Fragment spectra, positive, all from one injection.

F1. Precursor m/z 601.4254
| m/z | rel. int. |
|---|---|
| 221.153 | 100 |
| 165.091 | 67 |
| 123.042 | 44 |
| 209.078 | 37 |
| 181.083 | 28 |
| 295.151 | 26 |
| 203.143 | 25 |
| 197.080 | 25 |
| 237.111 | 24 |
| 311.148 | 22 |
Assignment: Ion formula C40H57O4+; adduct and structure open. A better scan would help confirm this. Much of the strong signal is not assigned to this ion. RT 9.2 min.

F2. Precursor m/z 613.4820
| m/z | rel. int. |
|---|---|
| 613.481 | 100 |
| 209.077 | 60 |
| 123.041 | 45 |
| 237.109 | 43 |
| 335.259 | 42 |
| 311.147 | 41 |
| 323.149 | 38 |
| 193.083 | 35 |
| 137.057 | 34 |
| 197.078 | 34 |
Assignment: Ion formula C39H65O5+; adduct and structure open. A better scan would help confirm this. Much of the strong signal is not assigned to this ion. RT 9.5 min.

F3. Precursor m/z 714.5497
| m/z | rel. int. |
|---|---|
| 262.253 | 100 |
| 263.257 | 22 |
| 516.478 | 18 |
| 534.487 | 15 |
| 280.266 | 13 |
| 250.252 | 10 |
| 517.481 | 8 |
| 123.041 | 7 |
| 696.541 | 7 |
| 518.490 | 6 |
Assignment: Tentatively the lipid HexCer 34:2;O3 (C40H75NO9, [M+H]+). Estimated probability 0.51. RT 9.8 min.
Fragment ions: m/z 250.252 C17H32N+; m/z 262.253 C18H32N+; m/z 516.478 C34H62NO2+; m/z 534.487 C34H64NO3+; m/z 696.541 C40H74NO8+ (loss of H2O)

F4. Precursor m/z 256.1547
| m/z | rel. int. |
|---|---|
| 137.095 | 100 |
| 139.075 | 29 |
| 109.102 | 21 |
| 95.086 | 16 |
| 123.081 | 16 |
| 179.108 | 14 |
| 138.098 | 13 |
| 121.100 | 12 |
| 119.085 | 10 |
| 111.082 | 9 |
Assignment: Ion formula C13H22NO4+; adduct and structure open. A better scan would help confirm this. Estimated probability 0.96. RT 9.9 min.
Fragment ions: m/z 95.086 C7H11+; m/z 109.102 C8H13+; m/z 119.085 C9H11+; m/z 123.081 C8H11O+; m/z 137.095 C9H13O+; m/z 139.075 C8H11O2+

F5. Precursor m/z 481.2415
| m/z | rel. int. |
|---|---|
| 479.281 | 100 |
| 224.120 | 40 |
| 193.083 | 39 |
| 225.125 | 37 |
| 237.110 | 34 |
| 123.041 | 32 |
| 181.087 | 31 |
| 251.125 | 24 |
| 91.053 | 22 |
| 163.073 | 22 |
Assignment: Ion formula probably C23H38NaO9+. Estimated probability 0.54. RT 9.9 min.
Fragment ions: m/z 91.053 C7H7+; m/z 123.041 C5H8NaO2+; m/z 163.073 C8H12NaO2+; m/z 193.083 C9H14NaO3+; m/z 224.120 C16H16O+•; m/z 225.125 C14H18NaO+; m/z 237.110 C11H18NaO4+; m/z 251.125 C12H20NaO4+

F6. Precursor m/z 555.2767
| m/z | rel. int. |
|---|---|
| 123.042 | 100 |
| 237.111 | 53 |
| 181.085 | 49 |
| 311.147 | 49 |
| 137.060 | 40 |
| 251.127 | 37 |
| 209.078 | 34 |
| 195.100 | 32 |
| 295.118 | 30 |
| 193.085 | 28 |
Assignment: No confident formula. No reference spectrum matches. RT 9.9 min.

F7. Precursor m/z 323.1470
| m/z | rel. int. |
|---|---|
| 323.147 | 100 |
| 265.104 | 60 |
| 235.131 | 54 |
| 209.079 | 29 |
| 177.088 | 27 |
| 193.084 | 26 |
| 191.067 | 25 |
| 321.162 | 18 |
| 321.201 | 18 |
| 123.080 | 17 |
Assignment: Ion formula probably C15H24NaO6+. Estimated probability 0.80. RT 10.0 min.
Fragment ions: m/z 123.080 C8H11O+; m/z 177.088 C9H14NaO2+; m/z 193.084 C9H14NaO3+; m/z 209.079 C9H14NaO4+; m/z 235.131 C12H20NaO3+ (loss of C3H4O3); m/z 265.104 C12H18NaO5+ (loss of C3H6O); m/z 323.147 C15H24NaO6+ (precursor)

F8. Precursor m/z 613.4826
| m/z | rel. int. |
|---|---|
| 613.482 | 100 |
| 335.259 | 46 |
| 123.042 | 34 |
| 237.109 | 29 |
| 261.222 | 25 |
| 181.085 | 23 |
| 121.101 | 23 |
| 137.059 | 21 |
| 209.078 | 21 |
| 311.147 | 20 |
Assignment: C39H65O5+; most likely C39H64O5 as [M+H]+. No structure assigned. RT 10.0 min.

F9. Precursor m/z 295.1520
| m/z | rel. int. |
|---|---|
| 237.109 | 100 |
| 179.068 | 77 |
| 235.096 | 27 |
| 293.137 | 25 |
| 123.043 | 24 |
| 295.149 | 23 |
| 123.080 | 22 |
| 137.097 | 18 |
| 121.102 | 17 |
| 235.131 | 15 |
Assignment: Ion formula probably C14H24NaO5+. Possibly formed in the source. Estimated probability 0.73. RT 10.2 min.
Fragment ions: m/z 121.102 C9H13+; m/z 123.043 C5H8NaO2+; m/z 123.080 C8H11O+; m/z 179.068 C8H12NaO3+; m/z 235.131 C12H20NaO3+ (loss of C2H4O2); m/z 237.109 C11H18NaO4+ (loss of C3H6O); m/z 295.149 C14H24NaO5+ (precursor)

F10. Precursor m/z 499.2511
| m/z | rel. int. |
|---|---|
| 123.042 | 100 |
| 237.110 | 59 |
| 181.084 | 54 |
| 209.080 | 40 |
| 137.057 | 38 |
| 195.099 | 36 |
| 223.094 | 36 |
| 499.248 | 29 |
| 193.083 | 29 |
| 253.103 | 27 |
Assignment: No confident formula. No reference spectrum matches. RT 10.2 min.

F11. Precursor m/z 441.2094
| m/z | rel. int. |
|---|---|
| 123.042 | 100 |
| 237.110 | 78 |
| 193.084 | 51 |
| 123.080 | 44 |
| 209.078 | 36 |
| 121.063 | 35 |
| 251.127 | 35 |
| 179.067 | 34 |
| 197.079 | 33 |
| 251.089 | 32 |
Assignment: C20H34NaO9+; most likely C20H34O9 as [M+Na]+. No structure assigned. A better scan would help confirm this. Estimated probability 0.73. RT 10.3 min.
Fragment ions: m/z 121.063 C6H10NaO+; m/z 123.042 C5H8NaO2+; m/z 123.080 C8H11O+; m/z 179.067 C8H12NaO3+; m/z 193.084 C9H14NaO3+; m/z 197.079 C8H14NaO4+; m/z 209.078 C9H14NaO4+; m/z 237.110 C11H18NaO4+; m/z 251.089 C11H16NaO5+; m/z 251.127 C14H19O4+

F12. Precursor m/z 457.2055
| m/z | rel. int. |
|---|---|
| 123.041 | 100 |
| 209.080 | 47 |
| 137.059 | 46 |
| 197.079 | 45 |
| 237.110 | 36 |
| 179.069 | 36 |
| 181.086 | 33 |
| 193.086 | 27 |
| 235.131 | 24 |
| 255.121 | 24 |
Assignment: C20H34NaO10+; most likely C20H34O10 as [M+Na]+. No structure assigned. A better scan would help confirm this. Estimated probability 0.80. RT 10.3 min.
Fragment ions: m/z 123.041 C5H8NaO2+; m/z 179.069 C8H12NaO3+; m/z 181.086 C10H13O3+; m/z 193.086 C11H13O3+; m/z 197.079 C8H14NaO4+; m/z 209.080 C11H13O4+; m/z 235.131 C12H20NaO3+; m/z 237.110 C11H18NaO4+; m/z 255.121 C11H20NaO5+

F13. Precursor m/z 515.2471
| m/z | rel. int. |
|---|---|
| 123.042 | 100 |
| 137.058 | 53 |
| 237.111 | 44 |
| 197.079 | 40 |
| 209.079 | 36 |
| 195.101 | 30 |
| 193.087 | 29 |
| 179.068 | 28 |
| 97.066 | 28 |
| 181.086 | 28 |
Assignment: Ion formula probably C21H35N6O9+. The call may need more than this one scan. Estimated probability 0.80. RT 10.3 min.
Fragment ions: m/z 179.068 C6H7N6O+; m/z 181.086 C10H13O3+; m/z 193.087 C11H13O3+; m/z 195.101 C11H15O3+; m/z 197.079 C6H9N6O2+; m/z 209.079 C7H9N6O2+; m/z 237.111 C9H13N6O2+

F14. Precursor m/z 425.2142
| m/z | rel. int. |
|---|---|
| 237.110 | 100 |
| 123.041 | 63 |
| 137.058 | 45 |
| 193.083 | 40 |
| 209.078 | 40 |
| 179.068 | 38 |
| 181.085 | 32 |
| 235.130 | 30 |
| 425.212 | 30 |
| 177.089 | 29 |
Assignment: C20H34NaO8+; most likely C20H34O8 as [M+Na]+. No structure assigned. Estimated probability 0.88. RT 10.5 min.
Fragment ions: m/z 123.041 C5H8NaO2+; m/z 137.058 C6H10NaO2+; m/z 177.089 C9H14NaO2+; m/z 179.068 C8H12NaO3+; m/z 193.083 C9H14NaO3+; m/z 209.078 C9H14NaO4+; m/z 235.130 C12H20NaO3+; m/z 237.110 C11H18NaO4+; m/z 425.212 C20H34NaO8+ (precursor)

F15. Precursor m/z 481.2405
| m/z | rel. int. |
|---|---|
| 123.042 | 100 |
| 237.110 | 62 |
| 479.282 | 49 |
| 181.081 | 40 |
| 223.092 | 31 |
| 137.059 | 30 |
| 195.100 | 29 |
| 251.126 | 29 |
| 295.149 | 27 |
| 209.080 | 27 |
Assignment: No confident formula. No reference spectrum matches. RT 10.5 min.

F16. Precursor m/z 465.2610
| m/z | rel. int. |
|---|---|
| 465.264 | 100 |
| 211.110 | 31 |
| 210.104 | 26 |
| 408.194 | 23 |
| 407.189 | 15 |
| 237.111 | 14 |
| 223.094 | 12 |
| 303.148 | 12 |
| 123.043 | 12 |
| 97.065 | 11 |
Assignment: Low-mass fragments fit 97.065 C6H9O+. No confident formula. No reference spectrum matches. RT 10.6 min.

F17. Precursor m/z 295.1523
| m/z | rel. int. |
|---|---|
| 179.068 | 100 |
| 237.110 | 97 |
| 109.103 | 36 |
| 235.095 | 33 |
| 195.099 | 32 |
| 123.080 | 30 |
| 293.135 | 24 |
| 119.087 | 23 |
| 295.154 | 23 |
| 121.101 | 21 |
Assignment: Low-mass fragments fit 121.101 C9H13+. No confident formula. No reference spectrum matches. RT 10.8 min.

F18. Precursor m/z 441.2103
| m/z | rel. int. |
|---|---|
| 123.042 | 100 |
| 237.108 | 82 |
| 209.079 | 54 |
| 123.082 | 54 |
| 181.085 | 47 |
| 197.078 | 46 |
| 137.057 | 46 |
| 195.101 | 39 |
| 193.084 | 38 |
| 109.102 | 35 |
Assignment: C20H34NaO9+; most likely C20H34O9 as [M+Na]+. No structure assigned. A better scan would help confirm this. Estimated probability 0.76. RT 10.8 min.
Fragment ions: m/z 109.102 C8H13+; m/z 123.042 C5H8NaO2+; m/z 137.057 C6H10NaO2+; m/z 181.085 C8H14NaO3+; m/z 193.084 C9H14NaO3+; m/z 195.101 C11H15O3+; m/z 197.078 C8H14NaO4+; m/z 209.079 C9H14NaO4+

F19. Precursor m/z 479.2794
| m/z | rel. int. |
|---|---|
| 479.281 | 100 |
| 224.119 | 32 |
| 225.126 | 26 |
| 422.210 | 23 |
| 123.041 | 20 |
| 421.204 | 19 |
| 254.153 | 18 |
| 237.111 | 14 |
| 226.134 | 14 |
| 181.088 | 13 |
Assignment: No confident formula. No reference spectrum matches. RT 10.9 min.

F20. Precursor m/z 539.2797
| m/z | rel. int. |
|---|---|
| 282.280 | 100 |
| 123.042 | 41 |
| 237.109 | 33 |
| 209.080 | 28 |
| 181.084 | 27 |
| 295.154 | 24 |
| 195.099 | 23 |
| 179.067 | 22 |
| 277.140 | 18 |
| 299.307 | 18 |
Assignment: No confident formula. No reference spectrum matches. RT 11.0 min.

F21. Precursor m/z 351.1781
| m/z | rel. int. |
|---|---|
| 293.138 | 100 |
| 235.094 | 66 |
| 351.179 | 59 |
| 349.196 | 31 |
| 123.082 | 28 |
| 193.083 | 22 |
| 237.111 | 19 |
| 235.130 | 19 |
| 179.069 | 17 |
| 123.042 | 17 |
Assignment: C17H28NaO6+; most likely C17H28O6 as [M+Na]+. No structure assigned. RT 11.1 min.

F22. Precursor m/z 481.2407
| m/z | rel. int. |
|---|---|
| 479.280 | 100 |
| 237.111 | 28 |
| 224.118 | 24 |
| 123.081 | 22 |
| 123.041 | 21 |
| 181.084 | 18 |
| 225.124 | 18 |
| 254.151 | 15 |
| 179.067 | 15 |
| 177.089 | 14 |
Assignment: Low-mass fragments fit 123.081 C8H11O+. No confident formula. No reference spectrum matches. RT 11.2 min.

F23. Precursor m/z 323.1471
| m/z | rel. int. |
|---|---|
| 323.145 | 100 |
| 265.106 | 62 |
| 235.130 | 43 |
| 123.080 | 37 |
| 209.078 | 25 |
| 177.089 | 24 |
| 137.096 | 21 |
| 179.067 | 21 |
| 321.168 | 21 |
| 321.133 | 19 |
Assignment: Ion formula probably C15H24NaO6+. Estimated probability 0.85. RT 11.2 min.
Fragment ions: m/z 123.080 C8H11O+; m/z 137.096 C9H13O+; m/z 177.089 C9H14NaO2+; m/z 209.078 C9H14NaO4+; m/z 235.130 C12H20NaO3+ (loss of C3H4O3); m/z 265.106 C12H18NaO5+ (loss of C3H6O); m/z 323.145 C15H24NaO6+ (precursor)

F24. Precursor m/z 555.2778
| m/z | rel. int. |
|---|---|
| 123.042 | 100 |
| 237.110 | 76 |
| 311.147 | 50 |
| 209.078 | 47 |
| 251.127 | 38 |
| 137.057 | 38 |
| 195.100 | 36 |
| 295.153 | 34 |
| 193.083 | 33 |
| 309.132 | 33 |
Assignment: No confident formula. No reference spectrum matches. RT 11.2 min.

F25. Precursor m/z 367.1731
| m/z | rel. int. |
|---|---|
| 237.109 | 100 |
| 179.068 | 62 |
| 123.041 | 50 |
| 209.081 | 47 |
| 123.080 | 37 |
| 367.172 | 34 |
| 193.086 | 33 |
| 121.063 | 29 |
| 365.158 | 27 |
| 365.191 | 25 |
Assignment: Ion formula probably C17H28NaO7+. The call may need more than this one scan. Estimated probability 0.66. RT 11.2 min.
Fragment ions: m/z 121.063 C6H10NaO+; m/z 123.041 C5H8NaO2+; m/z 123.080 C8H11O+; m/z 179.068 C8H12NaO3+; m/z 193.086 C11H13O3+; m/z 209.081 C11H13O4+; m/z 237.109 C11H18NaO4+; m/z 367.172 C17H28NaO7+ (precursor)

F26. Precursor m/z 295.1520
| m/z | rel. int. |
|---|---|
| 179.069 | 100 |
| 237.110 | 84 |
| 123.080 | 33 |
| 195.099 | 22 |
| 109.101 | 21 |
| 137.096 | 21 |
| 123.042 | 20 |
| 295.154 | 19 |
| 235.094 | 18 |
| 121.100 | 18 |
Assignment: Low-mass fragments fit 137.096 C9H13O+, 109.101 C8H13+. Formula candidates: C14H22F3O3+ (81% of fragment height). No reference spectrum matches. RT 11.3 min.

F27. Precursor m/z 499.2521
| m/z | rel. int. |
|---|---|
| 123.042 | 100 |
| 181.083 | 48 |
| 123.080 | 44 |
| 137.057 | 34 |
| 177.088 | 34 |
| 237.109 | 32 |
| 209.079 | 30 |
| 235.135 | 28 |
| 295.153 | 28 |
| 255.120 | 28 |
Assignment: Ion formula probably C23H40NaO10+. Estimated probability 0.56. RT 11.3 min.
Fragment ions: m/z 123.042 C5H8NaO2+; m/z 123.080 C8H11O+; m/z 137.057 C6H10NaO2+; m/z 177.088 C9H14NaO2+; m/z 181.083 C8H14NaO3+; m/z 209.079 C9H14NaO4+; m/z 255.120 C11H20NaO5+

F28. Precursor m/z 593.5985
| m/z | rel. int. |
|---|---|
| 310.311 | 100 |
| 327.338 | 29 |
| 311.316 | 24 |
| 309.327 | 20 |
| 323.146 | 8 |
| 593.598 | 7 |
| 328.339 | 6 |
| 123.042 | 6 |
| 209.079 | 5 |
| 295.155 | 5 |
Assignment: Tentatively CCCCCCCCCCCCCCCCCC(=O)NCCNC(=O)CCCCCCCCCCCCCCCCC or a related isomer (C38H76N2O2, [M+H]+). A better scan would help confirm this. Estimated probability 0.63. RT 11.4 min.
Possible structures for C38H76N2O2 [M+H]+ (probability): CCCCCCCCCCCCCCCCCC(=O)NCCNC(=O)CCCCCCCCCCCCCCCCC, p=0.63; N-(2-aminoethyl)-N-octadecanoyloctadecanamide, CCCCCCCCCCCCCCCCCC(=O)N(CCN)C(=O)CCCCCCCCCCCCCCCCC, p=0.03; CC(C)CCCCCCCCCCCCCCC(=O)NCCNC(=O)CCCCCCCCCCCCCCC(C)C, p=0.03; other, p=0.31
Fragment ions: m/z 309.327 C20H41N2+; m/z 310.311 C20H40NO+; m/z 327.338 C20H43N2O+; m/z 593.598 C38H77N2O2+ (precursor)

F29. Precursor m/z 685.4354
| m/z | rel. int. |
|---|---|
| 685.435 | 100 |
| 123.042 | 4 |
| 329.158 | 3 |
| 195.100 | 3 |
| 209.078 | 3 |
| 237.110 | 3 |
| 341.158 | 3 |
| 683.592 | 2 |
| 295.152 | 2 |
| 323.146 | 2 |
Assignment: No confident formula. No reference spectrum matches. RT 11.5 min.

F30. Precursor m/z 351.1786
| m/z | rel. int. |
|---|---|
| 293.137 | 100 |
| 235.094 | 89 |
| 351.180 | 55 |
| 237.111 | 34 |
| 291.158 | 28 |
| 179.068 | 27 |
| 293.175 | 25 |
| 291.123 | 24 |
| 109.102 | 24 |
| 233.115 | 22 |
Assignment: C17H28NaO6+; most likely C17H28O6 as [M+Na]+. No structure assigned. Estimated probability 0.71. RT 11.7 min.
Fragment ions: m/z 109.102 C8H13+; m/z 179.068 C8H12NaO3+; m/z 233.115 C12H18NaO3+; m/z 235.094 C11H16NaO4+; m/z 237.111 C11H18NaO4+; m/z 291.158 C15H24NaO4+ (loss of C2H4O2); m/z 293.137 C14H22NaO5+ (loss of C3H6O); m/z 293.175 C17H25O4+ (loss of H3NaO2); m/z 351.180 C17H28NaO6+ (precursor)

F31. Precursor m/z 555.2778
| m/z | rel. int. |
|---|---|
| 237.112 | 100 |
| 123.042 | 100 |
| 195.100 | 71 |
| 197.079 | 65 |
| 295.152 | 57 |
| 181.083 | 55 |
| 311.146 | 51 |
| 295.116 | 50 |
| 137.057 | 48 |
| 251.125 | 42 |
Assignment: Formula candidates: C26H44NaO11+ (92% of fragment height). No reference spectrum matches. RT 11.8 min.

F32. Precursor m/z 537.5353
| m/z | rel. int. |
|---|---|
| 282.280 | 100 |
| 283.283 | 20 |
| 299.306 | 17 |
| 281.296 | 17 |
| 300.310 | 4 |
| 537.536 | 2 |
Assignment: Tentatively N-[2-(hexadecanoylamino)ethyl]hexadecanamide, CCCCCCCCCCCCCCCC(=O)NCCNC(=O)CCCCCCCCCCCCCCC or a related isomer (C34H68N2O2, [M+H]+). Likely class: Fatty Acyls. Estimated probability 0.68. RT 11.8 min.
Possible structures for C34H68N2O2 [M+H]+ (probability): N-[2-(hexadecanoylamino)ethyl]hexadecanamide, CCCCCCCCCCCCCCCC(=O)NCCNC(=O)CCCCCCCCCCCCCCC, p=0.68; other, p=0.32
Fragment ions: m/z 281.296 C18H37N2+; m/z 282.280 C18H36NO+; m/z 299.306 C18H39N2O+; m/z 537.536 C34H69N2O2+ (precursor)

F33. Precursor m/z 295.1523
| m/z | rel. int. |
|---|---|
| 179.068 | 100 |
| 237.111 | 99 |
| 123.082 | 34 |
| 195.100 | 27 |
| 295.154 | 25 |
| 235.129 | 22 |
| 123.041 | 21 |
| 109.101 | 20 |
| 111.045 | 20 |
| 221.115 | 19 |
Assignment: Ion formula probably C14H24NaO5+. A better scan would help confirm this. Estimated probability 0.78. RT 11.8 min.
Possible structures for C14H24O5 [M+Na]+ (probability): 1,2-bis[(4S)-2,2-dimethyl-1,3-dioxolan-4-yl]but-3-en-2-ol, C=CC(O)(CC1COC(C)(C)O1)C1COC(C)(C)O1, p=0.12; other, p=0.88
Fragment ions: m/z 109.101 C8H13+; m/z 123.041 C5H8NaO2+; m/z 123.082 C8H11O+; m/z 179.068 C8H12NaO3+; m/z 195.100 C9H16NaO3+; m/z 221.115 C11H18NaO3+ (loss of C3H6O2); m/z 237.111 C11H18NaO4+ (loss of C3H6O); m/z 295.154 C14H24NaO5+ (precursor)

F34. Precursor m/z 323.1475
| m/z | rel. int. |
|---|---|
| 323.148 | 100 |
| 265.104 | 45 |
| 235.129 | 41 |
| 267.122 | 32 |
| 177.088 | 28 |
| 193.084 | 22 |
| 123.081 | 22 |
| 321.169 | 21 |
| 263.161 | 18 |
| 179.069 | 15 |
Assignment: Ion formula probably C15H24NaO6+. A better scan would help confirm this. Estimated probability 0.78. RT 11.8 min.
Fragment ions: m/z 123.081 C8H11O+; m/z 177.088 C9H14NaO2+; m/z 179.069 C8H12NaO3+; m/z 193.084 C9H14NaO3+; m/z 267.122 C14H19O5+ (loss of CH5NaO); m/z 323.148 C15H24NaO6+ (precursor)

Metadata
Source given for the study: Homo sapiens
MS platform: maXis
Run details: material: tomatoes.A; method: C18 RP-UHPLC, positive polarity, Bruker maXis Impact; extract: ethanol
Project: CIAO C18-LC-MS/MS Positive Polarity
MassIVE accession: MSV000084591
